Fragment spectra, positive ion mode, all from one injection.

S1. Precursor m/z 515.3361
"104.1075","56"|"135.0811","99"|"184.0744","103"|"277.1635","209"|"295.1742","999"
Fragments with one fitting formula: 135.0811 C9H11O+, 104.1075 C5H14NO+. Observed at 7.2 min.

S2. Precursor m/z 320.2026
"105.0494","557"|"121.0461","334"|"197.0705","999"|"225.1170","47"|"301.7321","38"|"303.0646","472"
Ion formula probably C22H26NO+. A better scan would help confirm this. Some main peaks are unassigned, so the spectrum may be mixed. Observed at 7.3 min.

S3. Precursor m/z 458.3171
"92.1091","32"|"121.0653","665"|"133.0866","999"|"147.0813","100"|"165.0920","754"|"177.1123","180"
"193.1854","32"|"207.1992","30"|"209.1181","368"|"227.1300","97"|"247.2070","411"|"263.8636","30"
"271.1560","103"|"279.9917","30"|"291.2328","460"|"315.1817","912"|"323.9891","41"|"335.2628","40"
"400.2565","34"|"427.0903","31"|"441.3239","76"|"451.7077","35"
Fragments with one fitting formula: 165.0920 C10H13O2+, 133.0866 C6H13O3+, 121.0653 C8H9O+. Commonly read as 133.0866 (polyethylene glycol unit), though other structures fit. Observed at 7.3 min.

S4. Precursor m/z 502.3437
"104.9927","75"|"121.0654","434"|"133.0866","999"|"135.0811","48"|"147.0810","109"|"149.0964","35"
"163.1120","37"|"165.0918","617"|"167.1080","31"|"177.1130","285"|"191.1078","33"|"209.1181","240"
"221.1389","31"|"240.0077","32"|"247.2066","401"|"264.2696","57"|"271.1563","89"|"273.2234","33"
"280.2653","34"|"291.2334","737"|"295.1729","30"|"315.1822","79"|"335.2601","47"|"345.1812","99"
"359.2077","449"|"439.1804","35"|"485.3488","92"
Ion formula probably C23H52NO8S+. This spectrum alone may not be enough to confirm it. Observed at 7.3 min.
Possible structures for C23H48O8S [M+NH4]+ (probability): CCCCCCCCCCCCCCCOCCOCCOCCOCCOS(=O)(=O)O, p=28% | not listed, p=72%
Assigned peaks: m/z 335.2601 C21H35O3+ | m/z 271.1563 C14H23O5+ | m/z 264.2696 C18H34N+ | m/z 247.2066 C17H27O+ | m/z 209.1181 C12H17O3+ | m/z 177.1130 C8H17O4+ | m/z 165.0918 C10H13O2+ | m/z 147.0810 C10H11O+ | m/z 135.0811 C9H11O+ | m/z 133.0866 C6H13O3+ | m/z 121.0654 C8H9O+

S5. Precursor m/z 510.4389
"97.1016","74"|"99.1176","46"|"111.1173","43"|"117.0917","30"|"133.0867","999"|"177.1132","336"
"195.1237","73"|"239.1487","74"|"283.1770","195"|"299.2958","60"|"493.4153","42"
Tentatively CCCCCCCCCCCCCCCOCCOCCOCCOCCOCCOCCO or a related isomer (C27H56O7, [M+NH4]+). Observed at 7.4 min.
Possible structures for C27H56O7 [M+NH4]+ (probability): CCCCCCCCCCCCCCCOCCOCCOCCOCCOCCOCCO, p=27% | not listed, p=73%
Assigned peaks: m/z 283.1770 C12H27O7+ | m/z 195.1237 C8H19O5+ | m/z 111.1173 C8H15+ | m/z 99.1176 C7H15+ | m/z 97.1016 C7H13+

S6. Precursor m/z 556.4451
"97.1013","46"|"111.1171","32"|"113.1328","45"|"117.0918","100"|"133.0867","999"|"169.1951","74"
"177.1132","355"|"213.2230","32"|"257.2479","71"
Tentatively Octaethylene glycol monododecyl ether, CCCCCCCCCCCCOCCOCCOCCOCCOCCOCCOCCOCCO or a related isomer (C28H58O9, [M+NH4]+). Observed at 7.4 min.
Possible structures for C28H58O9 [M+NH4]+ (probability): Octaethylene glycol monododecyl ether, CCCCCCCCCCCCOCCOCCOCCOCCOCCOCCOCCOCCO, p=69% | not listed, p=31%
Assigned peaks: m/z 177.1132 C8H17O4+ | m/z 169.1951 C12H25+ | m/z 133.0867 C6H13O3+ | m/z 117.0918 C6H13O2+ | m/z 113.1328 C8H17+ | m/z 97.1013 C7H13+

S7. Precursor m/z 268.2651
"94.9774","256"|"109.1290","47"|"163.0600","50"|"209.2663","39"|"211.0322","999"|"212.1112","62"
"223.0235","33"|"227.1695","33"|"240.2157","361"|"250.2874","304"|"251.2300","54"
Ion formula probably C17H34NO+. A better scan would help confirm this. Some main peaks are unassigned, so the spectrum may be mixed. Observed at 7.4 min.

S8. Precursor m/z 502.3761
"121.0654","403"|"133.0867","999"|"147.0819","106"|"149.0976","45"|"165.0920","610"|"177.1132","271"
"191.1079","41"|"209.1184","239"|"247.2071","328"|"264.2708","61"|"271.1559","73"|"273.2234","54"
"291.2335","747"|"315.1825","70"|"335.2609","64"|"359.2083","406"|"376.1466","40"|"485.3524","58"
Tentatively CCCCCCCCCc1ccc(OCCOCCOCCOCCOCCOCCO)cc1 or a related isomer (C27H48O7, [M+NH4]+). Class: Benzene and substituted derivatives. Observed at 7.5 min.
Possible structures for C27H48O7 [M+NH4]+ (probability): CCCCCCCCCc1ccc(OCCOCCOCCOCCOCCOCCO)cc1, p=37% | CCCCCCC(C)(C)c1ccc(OCCOCCOCCOCCOCCOCCO)cc1, p=29% | CCC(C)CCC(CC)c1ccc(OCCOCCOCCOCCOCCOCCO)cc1, p=4% | not listed, p=30%
Assigned peaks: m/z 359.2083 C18H31O7+ | m/z 315.1825 C16H27O6+ | m/z 273.2234 C19H29O+ | m/z 271.1559 C14H23O5+ | m/z 264.2708 C18H34N+ | m/z 247.2071 C17H27O+ | m/z 209.1184 C12H17O3+ | m/z 191.1079 C12H15O2+ | m/z 165.0920 C10H13O2+ | m/z 149.0976 C10H13O+ | m/z 147.0819 C10H11O+ | m/z 121.0654 C8H9O+

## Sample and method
Source: Homo sapiens
Mass spectrometer: LTQ Orbitrap Velos
This injection: strain: HEK293T; treatment: viral protein orf9b plasmid; time: 48 h; material: cells
Study: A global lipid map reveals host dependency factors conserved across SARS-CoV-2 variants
